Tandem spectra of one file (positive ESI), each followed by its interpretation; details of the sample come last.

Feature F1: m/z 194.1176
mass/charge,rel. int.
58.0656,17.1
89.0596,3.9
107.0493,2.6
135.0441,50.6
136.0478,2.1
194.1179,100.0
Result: C11H16NO2+; most likely C11H16NO2 as [M]+. No structure assigned. Confidence 0.87. Elutes at 2.4 min.
Possible structures for C11H16NO2 [M]+ (probability): 57% (4-carboxyphenyl)methyl-trimethylazanium, C[N+](C)(C)Cc1ccc(C(=O)O)cc1; 6% (3-carboxyphenyl)methyl-trimethylazanium, C[N+](C)(C)Cc1cccc(C(=O)O)c1; 37% none of these
Peaks: 194.1179: C11H16NO2+ precursor; 135.0441: C8H7O2+ loss of C3H9N; 107.0493: C7H7O+ loss of C4H9NO; 58.0656: C3H8N+

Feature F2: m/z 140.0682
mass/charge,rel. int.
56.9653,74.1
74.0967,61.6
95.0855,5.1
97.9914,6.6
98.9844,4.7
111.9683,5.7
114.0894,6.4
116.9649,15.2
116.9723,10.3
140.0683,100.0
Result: Unknown. Elutes at 2.5 min.

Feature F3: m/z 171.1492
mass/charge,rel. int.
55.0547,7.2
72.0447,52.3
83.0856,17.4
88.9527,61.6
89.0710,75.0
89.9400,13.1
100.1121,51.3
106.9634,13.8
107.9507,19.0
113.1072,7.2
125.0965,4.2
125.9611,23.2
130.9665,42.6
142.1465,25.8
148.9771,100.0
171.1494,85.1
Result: C9H19N2O+; most likely C9H18N2O as [M+H]+. No structure assigned. Elutes at 2.5 min.

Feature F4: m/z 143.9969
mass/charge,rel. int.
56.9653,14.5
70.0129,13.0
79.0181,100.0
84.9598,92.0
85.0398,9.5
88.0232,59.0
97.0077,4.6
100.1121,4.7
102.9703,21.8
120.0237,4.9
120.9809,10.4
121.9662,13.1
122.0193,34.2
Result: Small ions: 79.0181 C5H3O+. Elutes at 2.6 min.

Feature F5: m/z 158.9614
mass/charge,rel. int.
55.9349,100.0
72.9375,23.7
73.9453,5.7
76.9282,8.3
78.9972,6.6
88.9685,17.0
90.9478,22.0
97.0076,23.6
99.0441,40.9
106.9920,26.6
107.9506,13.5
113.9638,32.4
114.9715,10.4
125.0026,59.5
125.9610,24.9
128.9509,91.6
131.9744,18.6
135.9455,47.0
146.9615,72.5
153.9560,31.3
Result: Likely inorganic or metal-containing ion. Confidence 0.80. Elutes at 2.6 min.

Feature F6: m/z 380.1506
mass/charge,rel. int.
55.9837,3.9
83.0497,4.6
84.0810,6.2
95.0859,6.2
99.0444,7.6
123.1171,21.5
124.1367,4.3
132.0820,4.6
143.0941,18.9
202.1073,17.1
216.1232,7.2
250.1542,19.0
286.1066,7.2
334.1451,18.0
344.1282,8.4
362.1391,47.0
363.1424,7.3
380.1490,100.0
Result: Best ion formula, uncertain: C22H22NO5+. A better scan would help confirm this. Confidence 0.76. Elutes at 2.6 min.
Peaks: 380.1490: C22H22NO5+ precursor; 362.1391: C22H20NO4+ loss of H2O; 344.1282: C22H18NO3+ loss of 2 H2O; 334.1451: C21H20NO3+ loss of CH2O2; 286.1066: C16H16NO4+ loss of C6H6O; 132.0820: C9H10N+; 123.1171: C9H15+; 99.0444: C5H7O2+; 95.0859: C7H11+; 84.0810: C5H10N+; 83.0497: C5H7O+

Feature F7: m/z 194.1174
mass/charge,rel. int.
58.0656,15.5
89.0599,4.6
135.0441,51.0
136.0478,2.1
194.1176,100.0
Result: C11H16NO2+; most likely C11H16NO2 as [M]+. No structure assigned. Confidence 0.88. Elutes at 2.6 min.
Possible structures for C11H16NO2 [M]+ (probability): 57% (4-carboxyphenyl)methyl-trimethylazanium, C[N+](C)(C)Cc1ccc(C(=O)O)cc1; 6% (3-carboxyphenyl)methyl-trimethylazanium, C[N+](C)(C)Cc1cccc(C(=O)O)c1; 37% none of these
Peaks: 194.1176: C11H16NO2+ precursor; 135.0441: C8H7O2+ loss of C3H9N; 58.0656: C3H8N+

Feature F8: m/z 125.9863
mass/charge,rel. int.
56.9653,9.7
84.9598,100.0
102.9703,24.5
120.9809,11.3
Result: Likely calcium adduct ion: CaC3H4NO2+. Confidence 0.65. Elutes at 2.6 min.

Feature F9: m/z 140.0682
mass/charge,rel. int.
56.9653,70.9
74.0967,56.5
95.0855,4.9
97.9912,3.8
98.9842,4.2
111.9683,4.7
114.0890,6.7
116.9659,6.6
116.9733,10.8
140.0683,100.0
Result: Unknown. Elutes at 2.7 min.

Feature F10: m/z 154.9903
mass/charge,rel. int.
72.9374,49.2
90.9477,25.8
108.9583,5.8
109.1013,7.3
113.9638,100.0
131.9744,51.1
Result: Likely inorganic or metal-containing ion. Confidence 0.80. Elutes at 2.8 min.

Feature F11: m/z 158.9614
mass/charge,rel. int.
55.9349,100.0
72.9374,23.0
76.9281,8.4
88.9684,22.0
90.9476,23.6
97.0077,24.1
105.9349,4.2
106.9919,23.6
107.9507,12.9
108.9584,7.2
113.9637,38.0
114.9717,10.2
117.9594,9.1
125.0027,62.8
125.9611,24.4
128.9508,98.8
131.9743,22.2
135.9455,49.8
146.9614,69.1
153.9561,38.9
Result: Likely inorganic or metal-containing ion. Confidence 0.80. Elutes at 2.8 min.

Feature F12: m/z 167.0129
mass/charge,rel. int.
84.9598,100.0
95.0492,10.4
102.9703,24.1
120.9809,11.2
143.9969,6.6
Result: Likely inorganic or metal-containing ion. Confidence 0.80. Elutes at 2.9 min.

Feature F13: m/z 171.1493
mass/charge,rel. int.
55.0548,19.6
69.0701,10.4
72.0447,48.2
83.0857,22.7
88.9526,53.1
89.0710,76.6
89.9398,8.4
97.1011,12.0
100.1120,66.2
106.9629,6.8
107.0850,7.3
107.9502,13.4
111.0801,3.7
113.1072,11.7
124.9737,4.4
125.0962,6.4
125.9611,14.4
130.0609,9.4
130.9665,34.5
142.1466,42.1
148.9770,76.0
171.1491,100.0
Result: C9H19N2O+; most likely C9H18N2O as [M+H]+. No structure assigned. Confidence 0.90. Elutes at 2.9 min.
Possible structures for C9H18N2O [M+H]+ (probability): 32% 3-Cyclohexyl-1,1-dimethylurea, CN(C)C(=O)NC1CCCCC1; 4% 1-Cyclohexyl-3-ethylurea, CCNC(=O)NC1CCCCC1; 64% none of these
Peaks: 171.1491: C9H19N2O+ precursor; 125.0962: C8H13O+ loss of CH6N2; 113.1072: C6H13N2+ loss of C3H6O; 111.0801: C7H11O+ loss of C2H8N2; 107.0850: C8H11+ loss of CH8N2O; 100.1120: C6H14N+ loss of C3H5NO; 97.1011: C7H13+ loss of C2H6N2O; 89.0710: C3H9N2O+ loss of C6H10; 83.0857: C6H11+ loss of C3H8N2O; 72.0447: C3H6NO+ loss of C6H13N; 69.0701: C5H9+; 55.0548: C4H7+

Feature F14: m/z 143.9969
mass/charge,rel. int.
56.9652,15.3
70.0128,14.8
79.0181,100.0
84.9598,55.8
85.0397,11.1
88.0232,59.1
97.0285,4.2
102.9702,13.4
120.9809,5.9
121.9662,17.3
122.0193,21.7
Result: Small ions: 79.0181 C5H3O+. Elutes at 2.9 min.

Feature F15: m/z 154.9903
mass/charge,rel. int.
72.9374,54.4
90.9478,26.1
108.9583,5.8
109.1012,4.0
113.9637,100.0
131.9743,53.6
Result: Likely inorganic or metal-containing ion. Confidence 0.80. Elutes at 3.0 min.

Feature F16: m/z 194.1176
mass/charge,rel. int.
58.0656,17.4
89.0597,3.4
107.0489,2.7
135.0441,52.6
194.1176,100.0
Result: C11H16NO2+; most likely C11H16NO2 as [M]+. No structure assigned. Confidence 0.88. Elutes at 3.0 min.
Possible structures for C11H16NO2 [M]+ (probability): 57% (4-carboxyphenyl)methyl-trimethylazanium, C[N+](C)(C)Cc1ccc(C(=O)O)cc1; 6% (3-carboxyphenyl)methyl-trimethylazanium, C[N+](C)(C)Cc1cccc(C(=O)O)c1; 37% none of these
Peaks: 194.1176: C11H16NO2+ precursor; 135.0441: C8H7O2+ loss of C3H9N; 107.0489: C7H7O+ loss of C4H9NO; 58.0656: C3H8N+

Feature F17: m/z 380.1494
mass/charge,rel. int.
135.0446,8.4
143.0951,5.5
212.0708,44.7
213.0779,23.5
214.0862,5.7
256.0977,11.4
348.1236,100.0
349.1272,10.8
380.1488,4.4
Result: Best ion formula, uncertain: C22H22NO5+. Confidence 0.61. Elutes at 3.0 min.
Possible structures for C22H21NO5 [M+H]+ (probability): 35% Angoline, COc1ccc2c(c1OC)C(OC)N(C)c1c-2ccc2cc3c(cc12)OCO3; 7% COc1cc2c(cc1OC)C(OC)N(C)c1c-2ccc2cc3c(cc12)OCO3; 5% COCCN1C(=O)c2oc3cc(C)cc(C)c3c(=O)c2C1c1cccc(O)c1; 53% none of these
Peaks: 380.1488: C22H22NO5+ precursor; 348.1236: C21H18NO4+ loss of CH4O; 256.0977: C15H14NO3+; 214.0862: C13H12NO2+; 213.0779: C13H11NO2+•; 212.0708: C13H10NO2+; 135.0446: C8H7O2+

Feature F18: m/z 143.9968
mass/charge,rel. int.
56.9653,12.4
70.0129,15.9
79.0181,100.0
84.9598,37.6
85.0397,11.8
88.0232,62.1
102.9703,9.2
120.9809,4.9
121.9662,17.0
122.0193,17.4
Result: Small ions: 79.0181 C5H3O+. Elutes at 3.1 min.

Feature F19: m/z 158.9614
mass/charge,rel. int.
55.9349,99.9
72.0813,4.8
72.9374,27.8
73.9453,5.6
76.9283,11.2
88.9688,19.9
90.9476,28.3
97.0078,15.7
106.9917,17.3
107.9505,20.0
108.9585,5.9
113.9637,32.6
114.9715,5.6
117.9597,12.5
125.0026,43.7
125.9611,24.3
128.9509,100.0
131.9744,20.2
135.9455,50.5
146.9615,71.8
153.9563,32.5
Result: Likely inorganic or metal-containing ion. Confidence 0.80. Elutes at 3.1 min.

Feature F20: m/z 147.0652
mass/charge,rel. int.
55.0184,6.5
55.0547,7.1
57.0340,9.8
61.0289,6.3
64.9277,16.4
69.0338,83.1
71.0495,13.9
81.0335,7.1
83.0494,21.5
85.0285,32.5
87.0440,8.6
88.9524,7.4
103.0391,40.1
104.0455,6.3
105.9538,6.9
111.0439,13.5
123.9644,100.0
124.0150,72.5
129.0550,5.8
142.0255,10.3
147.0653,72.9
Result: Ion formula C6H11O4+; adduct and structure open. Confidence 1.00. Elutes at 3.1 min.
Possible structures (probability): 21% Isosorbide, OC1COC2C(O)COC12 as [M+H]+; 8% 1,5-anhydro-glucitol, OCC1OCC(O)C(O)C1O as [M+H-H2O]+; 7% Arabino-2-deoxyhexose, OCC1OC(O)CC(O)C1O as [M+H-H2O]+; 5% 2-[(1R)-1,2-dihydroxyethyl]oxolane-3,4-diol, OCC(O)C1OCC(O)C1O as [M+H-H2O]+; 3% 5-[(1R)-1,2-dihydroxyethyl]oxolane-2,4-diol, OCC(O)C1OC(O)CC1O as [M+H-H2O]+; 56% none of these
Peaks: 147.0653: C6H11O4+ precursor; 129.0550: C6H9O3+ loss of H2O; 111.0439: C6H7O2+ loss of 2 H2O; 103.0391: C4H7O3+ loss of C2H4O; 87.0440: C4H7O2+ loss of C2H4O2; 85.0285: C4H5O2+ loss of C2H6O2; 83.0494: C5H7O+ loss of CH2O2 + H2O; 81.0335: C5H5O+ loss of CH6O3; 71.0495: C4H7O+ loss of C2H4O3; 69.0338: C4H5O+ loss of C2H6O3; 61.0289: C2H5O2+ loss of C4H6O2; 57.0340: C3H5O+ loss of C3H6O3; 55.0547: C4H7+ loss of C2H4O4; 55.0184: C3H3O+ loss of C3H8O3

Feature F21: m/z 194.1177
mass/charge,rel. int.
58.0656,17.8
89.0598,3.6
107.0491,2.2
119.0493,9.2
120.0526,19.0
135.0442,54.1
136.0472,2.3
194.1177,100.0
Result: C11H16NO2+; most likely C11H16NO2 as [M]+. No structure assigned. Confidence 0.85. Elutes at 3.2 min.
Possible structures for C11H16NO2 [M]+ (probability): 57% (4-carboxyphenyl)methyl-trimethylazanium, C[N+](C)(C)Cc1ccc(C(=O)O)cc1; 6% (3-carboxyphenyl)methyl-trimethylazanium, C[N+](C)(C)Cc1cccc(C(=O)O)c1; 37% none of these
Peaks: 194.1177: C11H16NO2+ precursor; 135.0442: C8H7O2+ loss of C3H9N; 119.0493: C8H7O+ loss of C3H9NO; 107.0491: C7H7O+ loss of C4H9NO; 58.0656: C3H8N+

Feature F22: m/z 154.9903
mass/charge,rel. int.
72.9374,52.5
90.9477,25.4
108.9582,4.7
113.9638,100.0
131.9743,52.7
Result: Likely inorganic or metal-containing ion. Confidence 0.80. Elutes at 3.2 min.

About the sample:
Source given for the study: environmental samples
Acquired on: Q Exactive
Preparation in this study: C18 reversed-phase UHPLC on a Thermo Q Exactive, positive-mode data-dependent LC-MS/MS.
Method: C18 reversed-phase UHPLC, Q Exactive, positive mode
Data set: EMP 500 Metabolomics
Accession: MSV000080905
